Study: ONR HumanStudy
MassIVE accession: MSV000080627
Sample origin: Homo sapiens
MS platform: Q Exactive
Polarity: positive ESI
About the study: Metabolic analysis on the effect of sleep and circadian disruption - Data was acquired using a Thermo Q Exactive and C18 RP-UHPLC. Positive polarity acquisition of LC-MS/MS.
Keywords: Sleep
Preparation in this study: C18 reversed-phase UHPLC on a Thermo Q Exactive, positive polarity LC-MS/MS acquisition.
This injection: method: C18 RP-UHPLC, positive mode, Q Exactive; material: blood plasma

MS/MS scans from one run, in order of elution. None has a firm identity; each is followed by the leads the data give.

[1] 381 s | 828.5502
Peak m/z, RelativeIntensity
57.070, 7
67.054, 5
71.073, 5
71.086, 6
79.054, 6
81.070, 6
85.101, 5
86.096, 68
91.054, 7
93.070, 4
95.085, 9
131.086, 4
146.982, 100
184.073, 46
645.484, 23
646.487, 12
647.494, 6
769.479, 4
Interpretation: C46H80NNaO8P+; most likely C46H80NO8P as [M+Na]+. No structure assigned. Estimated probability 0.85.
Peaks:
- 769.479 C43H71NaO8P+ (C3H9N lost)
- 146.982 C2H5NaO4P+
- 95.085 C7H11+
- 93.070 C7H9+
- 91.054 C7H7+
- 86.096 C5H12N+
- 85.101 C6H13+
- 81.070 C6H9+
- 79.054 C6H7+
- 71.086 C5H11+
- 67.054 C5H7+
- 57.070 C4H9+

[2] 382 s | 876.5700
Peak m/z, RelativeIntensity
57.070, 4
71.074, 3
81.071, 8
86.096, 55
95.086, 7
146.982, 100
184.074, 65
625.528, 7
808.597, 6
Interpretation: Small ions: 95.086 C7H11+, 86.096 C5H12N+, 81.071 C6H9+. No formula scored well. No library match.

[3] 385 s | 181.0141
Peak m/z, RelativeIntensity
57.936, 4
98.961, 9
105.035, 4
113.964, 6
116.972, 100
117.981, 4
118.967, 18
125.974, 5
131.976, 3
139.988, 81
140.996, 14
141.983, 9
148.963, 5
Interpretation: Likely inorganic or metal-containing ion. Estimated probability 0.80.

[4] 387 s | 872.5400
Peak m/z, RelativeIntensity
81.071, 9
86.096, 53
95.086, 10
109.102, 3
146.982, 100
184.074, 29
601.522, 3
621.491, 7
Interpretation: Small ions: 95.086 C7H11+, 86.096 C5H12N+, 81.071 C6H9+. No formula scored well. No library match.

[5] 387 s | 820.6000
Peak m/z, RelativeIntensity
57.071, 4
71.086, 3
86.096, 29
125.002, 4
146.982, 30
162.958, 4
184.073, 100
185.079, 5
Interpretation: Tentatively the lipid PC 36:2;O2 (C44H84NO10P, [M+H]+). The selected precursor is its M+2 isotope peak. Estimated probability 0.51.

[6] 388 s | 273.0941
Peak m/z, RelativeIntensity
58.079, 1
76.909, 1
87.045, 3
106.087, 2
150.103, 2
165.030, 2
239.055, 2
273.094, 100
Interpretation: Ion formula probably C10H18NaO7+. This ion alone may not settle the call.

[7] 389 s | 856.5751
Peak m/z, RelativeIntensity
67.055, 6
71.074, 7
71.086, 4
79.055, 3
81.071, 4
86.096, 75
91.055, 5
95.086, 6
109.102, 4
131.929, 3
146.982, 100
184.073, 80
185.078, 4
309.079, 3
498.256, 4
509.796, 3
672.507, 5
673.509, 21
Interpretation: Ion formula probably C48H84NNaO8P+. Estimated probability 0.59.
Peaks:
- 146.982 C2H5NaO4P+
- 109.102 C8H13+
- 95.086 C7H11+
- 91.055 C7H7+
- 86.096 C5H12N+
- 71.086 C5H11+
- 67.055 C5H7+

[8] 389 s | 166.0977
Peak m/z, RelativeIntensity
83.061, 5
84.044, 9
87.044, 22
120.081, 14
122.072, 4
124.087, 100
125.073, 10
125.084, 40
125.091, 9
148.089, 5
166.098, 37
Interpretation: C8H12N3O+; most likely C8H11N3O as [M+H]+. No structure assigned. Estimated probability 0.87.
Ranked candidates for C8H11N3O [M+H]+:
- N-(2,5-dimethylpyrimidin-4-yl)acetamide, CC(=O)Nc1nc(C)ncc1C (in silico) (9%)
- CC(=O)Nc1cnc(C)nc1C (in silico) (4%)
- CC(=O)Nc1nc(C)cnc1C (in silico) (4%)
- something else (83%)
Peaks:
- 166.098 C8H12N3O+ precursor
- 124.087 C6H10N3+ (C2H2O lost)
- 84.044 C4H6NO+ (C4H6N2 lost)
- 83.061 C4H7N2+ (C4H5NO lost)

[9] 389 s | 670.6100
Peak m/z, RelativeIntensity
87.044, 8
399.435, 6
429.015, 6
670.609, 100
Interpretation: Ion formula C42H81NNaO3+; adduct and structure open. This ion alone may not settle the call.

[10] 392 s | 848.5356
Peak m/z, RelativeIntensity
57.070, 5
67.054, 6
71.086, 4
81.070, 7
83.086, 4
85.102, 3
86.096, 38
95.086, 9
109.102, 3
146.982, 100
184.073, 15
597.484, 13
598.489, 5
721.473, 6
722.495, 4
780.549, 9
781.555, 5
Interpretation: Ion formula probably C45H80NNaO10P+. This ion alone may not settle the call. Estimated probability 0.61.
Peaks:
- 146.982 C2H5NaO4P+
- 95.086 C7H11+
- 86.096 C5H12N+
- 81.070 C6H9+
- 67.054 C5H7+
- 57.070 C4H9+

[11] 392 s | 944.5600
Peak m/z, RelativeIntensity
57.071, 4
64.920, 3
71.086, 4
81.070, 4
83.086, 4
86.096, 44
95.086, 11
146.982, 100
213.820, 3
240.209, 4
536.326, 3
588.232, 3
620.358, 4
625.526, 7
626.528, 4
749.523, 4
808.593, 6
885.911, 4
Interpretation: Small ions: 95.086 C7H11+, 86.096 C5H12N+. Commonly read as 86.096 (leucine or isoleucine immonium), though other structures fit. No formula scored well. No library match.

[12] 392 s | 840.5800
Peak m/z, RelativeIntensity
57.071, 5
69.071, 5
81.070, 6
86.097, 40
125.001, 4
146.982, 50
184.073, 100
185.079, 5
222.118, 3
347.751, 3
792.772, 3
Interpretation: Small ions: 86.097 C5H12N+, 81.070 C6H9+. No formula scored well. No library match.

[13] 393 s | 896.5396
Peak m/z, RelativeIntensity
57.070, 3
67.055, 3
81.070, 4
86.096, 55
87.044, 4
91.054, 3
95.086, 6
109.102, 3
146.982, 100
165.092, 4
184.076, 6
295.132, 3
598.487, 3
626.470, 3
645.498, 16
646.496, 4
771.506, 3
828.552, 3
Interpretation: Small ions: 95.086 C7H11+, 86.096 C5H12N+. No formula scored well. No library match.

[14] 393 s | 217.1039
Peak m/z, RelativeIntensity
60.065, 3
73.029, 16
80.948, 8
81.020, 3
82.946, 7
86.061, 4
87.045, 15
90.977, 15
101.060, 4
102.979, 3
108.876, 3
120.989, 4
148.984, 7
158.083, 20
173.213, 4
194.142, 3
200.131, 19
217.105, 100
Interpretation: No formula scored well. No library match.

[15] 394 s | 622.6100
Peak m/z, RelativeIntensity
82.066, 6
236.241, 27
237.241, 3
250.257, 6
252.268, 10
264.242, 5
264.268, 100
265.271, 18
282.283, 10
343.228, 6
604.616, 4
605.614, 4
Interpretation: Small ions: 82.066 C5H8N+. Candidate ion formulas, none certain: C40H80NO3+ (score 0.29, explains 45%). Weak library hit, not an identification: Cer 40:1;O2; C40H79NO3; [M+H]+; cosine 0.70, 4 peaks.

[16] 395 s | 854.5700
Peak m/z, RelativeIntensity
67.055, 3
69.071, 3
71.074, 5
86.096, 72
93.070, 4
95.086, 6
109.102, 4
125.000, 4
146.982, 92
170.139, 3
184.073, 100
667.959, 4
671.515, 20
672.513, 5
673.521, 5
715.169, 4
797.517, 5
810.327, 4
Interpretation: Ion formula probably C48H82NNaO8P+. Estimated probability 0.64.
Peaks:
- 146.982 C2H5NaO4P+
- 95.086 C7H11+
- 86.096 C5H12N+

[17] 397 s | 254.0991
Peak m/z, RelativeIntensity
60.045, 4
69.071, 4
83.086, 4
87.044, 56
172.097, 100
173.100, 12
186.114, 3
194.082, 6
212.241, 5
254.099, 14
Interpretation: [M+Na]+ of C10H17NO5; best candidate, uncertain: 2-[acetyl(2-acetyloxyethyl)amino]ethyl acetate, CC(=O)OCCN(CCOC(C)=O)C(C)=O. Class: Carboxylic acids and derivatives. Estimated probability 0.64.
Ranked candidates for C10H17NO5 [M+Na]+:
- 2-[acetyl(2-acetyloxyethyl)amino]ethyl acetate, CC(=O)OCCN(CCOC(C)=O)C(C)=O (64%)
- something else (36%)
Peaks:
- 254.099 C10H17NNaO5+ precursor
- 194.082 C10H12NO3+ (H5NaO2 lost)
- 172.097 C8H14NO3+ (C2H3NaO2 lost)
- 87.044 C4H7O2+ (C6H10NNaO3 lost)
- 83.086 C6H11+ (C4H6NNaO5 lost)

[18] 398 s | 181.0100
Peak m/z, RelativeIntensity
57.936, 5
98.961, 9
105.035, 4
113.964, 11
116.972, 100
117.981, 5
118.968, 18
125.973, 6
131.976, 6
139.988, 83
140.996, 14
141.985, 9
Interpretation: Likely inorganic or metal-containing ion. This scan alone may not settle the call. Estimated probability 0.76.

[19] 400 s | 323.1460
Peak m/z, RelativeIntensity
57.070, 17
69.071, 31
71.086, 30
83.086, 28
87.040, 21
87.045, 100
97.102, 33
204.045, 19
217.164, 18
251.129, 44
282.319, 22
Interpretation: Small ions: 97.102 C7H13+, 87.045 C4H7O2+, 83.086 C6H11+, 71.086 C5H11+, 69.071 C5H9+, 57.070 C4H9+. Candidate ion formulas, none certain: C15H24NaO6+ (score 0.14, explains 71%). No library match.

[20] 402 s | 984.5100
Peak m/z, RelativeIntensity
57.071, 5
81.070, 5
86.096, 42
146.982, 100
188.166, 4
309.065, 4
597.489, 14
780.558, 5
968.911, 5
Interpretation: Small ions: 86.096 C5H12N+, 57.071 C4H9+. Commonly read as 86.096 (leucine or isoleucine immonium), though other structures fit. No formula scored well. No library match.

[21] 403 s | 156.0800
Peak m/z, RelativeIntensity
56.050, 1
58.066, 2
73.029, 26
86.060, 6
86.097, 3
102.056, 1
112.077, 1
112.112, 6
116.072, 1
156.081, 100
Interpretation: No formula scored well. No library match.

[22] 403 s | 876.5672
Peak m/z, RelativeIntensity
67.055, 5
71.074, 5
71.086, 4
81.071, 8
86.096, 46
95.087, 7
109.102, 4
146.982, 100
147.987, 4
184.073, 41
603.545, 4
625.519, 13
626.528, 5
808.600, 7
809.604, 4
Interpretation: Small ions: 95.087 C7H11+, 86.096 C5H12N+, 81.071 C6H9+. No formula scored well. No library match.

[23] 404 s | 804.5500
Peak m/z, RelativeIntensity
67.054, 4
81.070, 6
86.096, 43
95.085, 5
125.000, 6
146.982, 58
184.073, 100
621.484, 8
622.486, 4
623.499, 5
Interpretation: Ion formula probably C44H80NNaO8P+. Estimated probability 0.88.
Peaks:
- 146.982 C2H5NaO4P+
- 95.085 C7H11+
- 86.096 C5H12N+
- 81.070 C6H9+
- 67.054 C5H7+

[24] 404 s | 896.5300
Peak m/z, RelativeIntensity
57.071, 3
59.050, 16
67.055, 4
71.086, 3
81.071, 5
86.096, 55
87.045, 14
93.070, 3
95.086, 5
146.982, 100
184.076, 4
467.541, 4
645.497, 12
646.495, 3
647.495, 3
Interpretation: Small ions: 95.086 C7H11+, 87.045 C4H7O2+, 86.096 C5H12N+, 59.050 C3H7O+. No formula scored well. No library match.

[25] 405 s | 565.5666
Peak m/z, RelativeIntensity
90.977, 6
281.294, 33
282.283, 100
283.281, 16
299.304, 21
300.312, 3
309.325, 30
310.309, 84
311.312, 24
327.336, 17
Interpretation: Ion formula C36H73N2O2+; adduct and structure open. Estimated probability 1.00.
Peaks:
- 327.336 C20H43N2O+
- 310.309 C20H40NO+
- 309.325 C20H41N2+
- 299.304 C18H39N2O+
- 281.294 C18H37N2+
